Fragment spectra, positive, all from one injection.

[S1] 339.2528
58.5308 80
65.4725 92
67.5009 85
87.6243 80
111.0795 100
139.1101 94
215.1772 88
Ion formula probably C20H35O4+. Much of the strong signal is not assigned to this ion. The spectrum may be mixed. Retention time: 1.4 min. Collision energy 30.

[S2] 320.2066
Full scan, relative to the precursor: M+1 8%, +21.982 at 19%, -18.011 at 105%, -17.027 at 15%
69.0104 53
97.0642 59 C6H9O+
113.0596 100 C6H9O2+
156.9149 49
247.1728 44
Composition C15H30NO6+; not identified further. A better scan would help confirm this. Retention time: 1.4 min. Collision energy 30.
Ranked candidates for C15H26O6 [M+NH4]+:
  Trimethylolpropane triglycidyl ether, CCC(COCC1CO1)(COCC1CO1)COCC1CO1, p=23%
  other, p=77%

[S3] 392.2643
88.1119 82 C5H14N+
97.0646 97 C6H9O+
99.0436 73 C5H7O2+
102.0913 75 C5H12NO+
113.0596 100 C6H9O2+
116.1066 44 C6H14NO+
123.0801 62 C8H11O+
149.0239 70 C8H5O3+
150.0272 60
285.7074 44
Ion formula probably C19H38NO7+. The spectrum may be mixed. Retention time: 1.4 min. Collision energy 30.

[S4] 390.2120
60.0805 48
64.9018 44
88.1120 100
101.0598 58 C5H9O2+
169.0861 52 C9H13O3+
184.1702 74 C11H22NO+
250.7685 56
Ion formula probably C18H32NO8+. A better scan would help confirm this. The spectrum may be mixed. Retention time: 1.4 min. Collision energy 30.

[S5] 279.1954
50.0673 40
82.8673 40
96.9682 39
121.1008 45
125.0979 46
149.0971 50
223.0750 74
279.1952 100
Composition C17H27O3+; not identified further. A better scan would help confirm this. The spectrum may be mixed. Retention time: 1.4 min. Collision energy 30.

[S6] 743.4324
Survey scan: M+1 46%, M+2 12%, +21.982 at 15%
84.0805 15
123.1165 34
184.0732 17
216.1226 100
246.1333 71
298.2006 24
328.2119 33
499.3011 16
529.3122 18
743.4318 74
Low-mass fragments fit 123.1165 C9H15+, 84.0805 C5H10N+. Formula: undetermined. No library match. Retention time: 1.4 min. Collision energy 30.

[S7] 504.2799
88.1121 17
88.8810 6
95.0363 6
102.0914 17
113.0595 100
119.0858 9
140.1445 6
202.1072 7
Tentative formulas, best first: C24H42NO10+ (75% of fragment height). Assuming C24H42NO10+: main product ions: 202.1072 C9H16NO4+, 119.0858 C9H11+, 113.0595 C6H9O2+. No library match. The spectrum may be mixed. Retention time: 1.4 min. Collision energy 30.

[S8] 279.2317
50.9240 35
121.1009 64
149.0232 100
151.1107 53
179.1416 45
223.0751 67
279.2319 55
Composition C18H31O2+; not identified further. This ion alone may not settle the call. The spectrum may be mixed. Retention time: 1.4 min. Collision energy 30.

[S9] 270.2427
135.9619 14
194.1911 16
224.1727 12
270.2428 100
Ion formula probably C16H32NO2+. A better scan would help confirm this. The spectrum may be mixed. Retention time: 1.4 min. Collision energy 30.

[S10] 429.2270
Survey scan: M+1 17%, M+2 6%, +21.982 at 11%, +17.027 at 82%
119.0850 81 C9H11+
122.8997 7
123.1173 9 C9H15+
133.1009 100 C10H13+
147.8711 6
148.0202 7
248.7569 6
298.1980 13
322.1809 8
331.1310 9
Ion formula probably C25H33O6+. Retention time: 1.4 min. Collision energy 30.

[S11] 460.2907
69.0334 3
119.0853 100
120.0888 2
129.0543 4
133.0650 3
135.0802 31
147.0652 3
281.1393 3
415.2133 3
Tentative formulas, best first: C23H42NO8+ (84% of fragment height). Top candidate: [M+NH4]+ of C23H38O8. Assuming C23H42NO8+: fragment formulas: 135.0802 C9H11O+, 129.0543 C6H9O3+, 119.0853 C9H11+. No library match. The spectrum may be mixed. Retention time: 1.4 min. Collision energy 30.

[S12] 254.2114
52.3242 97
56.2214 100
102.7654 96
Composition C15H28NO2+; not identified further. A better scan would help confirm this. Much of the strong signal is not assigned to this ion. The spectrum may be mixed. Retention time: 1.4 min. Collision energy 30.

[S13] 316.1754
88.1123 17 C5H14N+
102.0908 100 C5H12NO+
105.1256 15
111.0439 25 C6H7O2+
123.1168 36 C9H15+
136.8196 20
216.1229 51 C10H18NO4+
241.0178 18
Ion formula probably C15H26NO6+. The spectrum may be mixed. Retention time: 1.4 min. Collision energy 30.

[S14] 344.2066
88.1122 100 C5H14N+
97.9339 33
113.0952 44 C7H13O+
123.0807 51 C8H11O+
Ion formula probably C17H30NO6+. The spectrum may be mixed. Retention time: 1.4 min. Collision energy 30.

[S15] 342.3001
61.0536 36
77.0324 41
88.1119 100 C5H14N+
91.8702 36
105.0331 54 C7H5O+
123.1174 50 C9H15+
247.8176 37
268.7962 41
307.2631 62 C20H35O2+ loss of H2O + NH3
Ion formula probably C20H40NO3+. The spectrum may be mixed. Retention time: 1.4 min. Collision energy 30.
Ranked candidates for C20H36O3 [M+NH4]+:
  CC(CCC1C(C)(O)CCC2C(C)(C)CCCC21C)CC(=O)O, p=30%
  CC(CCC1(C)C(C)CCC2(C)C1CCCC2(C)O)CC(=O)O, p=5%
  other, p=65%

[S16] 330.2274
78.0557 84 C2H8NO2+
99.0798 94 C6H11O+
123.1163 100 C9H15+
128.8449 87
149.1332 88
221.1143 98
Ion formula probably C17H32NO5+. The spectrum may be mixed. Retention time: 1.4 min. Collision energy 30.

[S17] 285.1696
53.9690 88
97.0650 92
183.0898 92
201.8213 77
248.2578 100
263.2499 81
Composition C15H25O5+; not identified further. A better scan would help confirm this. Much of the strong signal is not assigned to this ion. The spectrum may be mixed. Retention time: 1.4 min. Collision energy 30.

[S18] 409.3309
95.0484 100 C6H7O+
123.0796 94 C8H11O+
235.0960 84
Ion formula probably C25H45O4+. The spectrum may be mixed. Retention time: 1.4 min. Collision energy 30.

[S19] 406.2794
53.5742 66
88.1120 99 C5H14N+
102.1278 100 C6H16N+
113.0605 73
Ion formula probably C20H40NO7+. A better scan would help confirm this. The spectrum may be mixed. Retention time: 1.4 min. Collision energy 30.

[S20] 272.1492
58.0650 34
104.9942 21
111.0444 59 C6H7O2+
167.1070 100 C10H15O2+
209.1171 31 C12H17O3+ loss of CH5NO2
255.1202 32
Ion formula probably C13H22NO5+. The spectrum may be mixed. Retention time: 1.4 min. Collision energy 30.

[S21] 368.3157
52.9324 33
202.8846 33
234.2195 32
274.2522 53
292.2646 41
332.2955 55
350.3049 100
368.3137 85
Ion formula probably C22H42NO3+. The spectrum may be mixed. Retention time: 1.4 min. Collision energy 30.

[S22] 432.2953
69.0335 4 C4H5O+
73.0467 2
88.1120 6 C5H14N+
111.0436 3
119.0853 100 C9H11+
129.0548 5 C6H9O3+
133.0637 3
135.0802 39 C9H11O+
147.0657 4
281.1386 2
Ion formula probably C22H42NO7+. This ion alone may not settle the call. The spectrum may be mixed. Retention time: 1.4 min. Collision energy 30.

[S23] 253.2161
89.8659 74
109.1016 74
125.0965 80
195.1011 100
Ion formula probably C16H29O2+. The spectrum may be mixed. Retention time: 1.4 min. Collision energy 30.

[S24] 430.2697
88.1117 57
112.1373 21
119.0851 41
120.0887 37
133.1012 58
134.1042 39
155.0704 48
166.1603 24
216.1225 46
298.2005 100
Tentative formulas, best first: C24H36N3O4+ (74% of fragment height). Top candidate: [M+H]+ of C24H35N3O4. Assuming C24H36N3O4+: main product ions: 298.2005 C16H28NO4+, 216.1225 C10H18NO4+, 155.0704 C8H11O3+, 133.1012 C10H13+, 119.0851 C9H11+, 88.1117 C5H14N+. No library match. The spectrum may be mixed. Retention time: 1.4 min. Collision energy 30.

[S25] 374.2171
74.0964 59 C4H12N+
83.0479 46
88.1124 100 C5H14N+
99.0448 56 C5H7O2+
169.0863 71 C9H13O3+
185.1348 48
276.7834 52
Ion formula probably C18H32NO7+. A better scan would help confirm this. The spectrum may be mixed. Retention time: 1.4 min. Collision energy 30.

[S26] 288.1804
88.0757 44 C4H10NO+
97.0642 20 C6H9O+
99.0439 19 C5H7O2+
106.0862 100 C4H12NO2+
113.0593 17 C6H9O2+
270.2438 35
Composition C14H26NO5+; not identified further. A better scan would help confirm this. The spectrum may be mixed. Retention time: 1.4 min. Collision energy 30.

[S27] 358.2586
85.0283 100 C4H5O2+
88.1122 27 C5H14N+
108.9851 24
123.1169 71 C9H15+
136.0487 28
144.1019 41 C7H14NO2+
Ion formula probably C19H36NO5+. The spectrum may be mixed. Retention time: 1.4 min. Collision energy 30.

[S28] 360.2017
88.1117 100 C5H14N+
123.0803 43 C8H11O+
163.0771 52
Ion formula probably C17H30NO7+. A better scan would help confirm this. The spectrum may be mixed. Retention time: 1.4 min. Collision energy 30.

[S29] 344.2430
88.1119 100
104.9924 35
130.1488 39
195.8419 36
Composition C18H34NO5+; not identified further. A better scan would help confirm this. Much of the strong signal is not assigned to this ion. The spectrum may be mixed. Retention time: 1.4 min. Collision energy 30.

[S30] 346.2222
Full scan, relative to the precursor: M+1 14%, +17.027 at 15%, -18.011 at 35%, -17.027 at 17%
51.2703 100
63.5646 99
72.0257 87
Ion formula probably C17H32NO6+. A better scan would help confirm this. Much of the strong signal is not assigned to this ion. Retention time: 1.4 min. Collision energy 30.

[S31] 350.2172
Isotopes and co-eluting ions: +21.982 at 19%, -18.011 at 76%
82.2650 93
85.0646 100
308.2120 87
Ion formula probably C16H32NO7+. A better scan would help confirm this. Much of the strong signal is not assigned to this ion. Retention time: 1.4 min. Collision energy 30.

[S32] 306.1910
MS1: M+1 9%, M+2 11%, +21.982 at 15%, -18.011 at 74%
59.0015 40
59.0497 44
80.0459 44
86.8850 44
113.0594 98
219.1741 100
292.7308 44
Ion formula probably C14H28NO6+. A better scan would help confirm this. Retention time: 1.4 min. Collision energy 30.

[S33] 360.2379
77.9934 36
88.1120 100 C5H14N+
99.0440 44 C5H7O2+
104.9824 49 C2HO5+
123.0811 43 C8H11O+
123.1174 58 C9H15+
159.1199 43
270.9616 40
331.3375 39
Ion formula probably C18H34NO6+. A better scan would help confirm this. The spectrum may be mixed. Retention time: 1.4 min. Collision energy 30.

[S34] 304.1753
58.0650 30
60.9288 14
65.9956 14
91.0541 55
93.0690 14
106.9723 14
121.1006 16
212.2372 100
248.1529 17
Ion formula probably C14H26NO6+. A better scan would help confirm this. The spectrum may be mixed. Retention time: 1.4 min. Collision energy 30.

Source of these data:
Source: Caenorhabditis elegans
Instrument: Thermo Orbitrap ID-X Tribrid
Time: day 1 adult
Medium: NGM plates with OP50, 51 mM NaCl
Method: positive mode lipidomics, C18
Genotype: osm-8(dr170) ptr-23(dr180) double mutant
Material: whole worms (day 1 adults)
Sample metadata: sample source: C.Elegans tissue
Dataset: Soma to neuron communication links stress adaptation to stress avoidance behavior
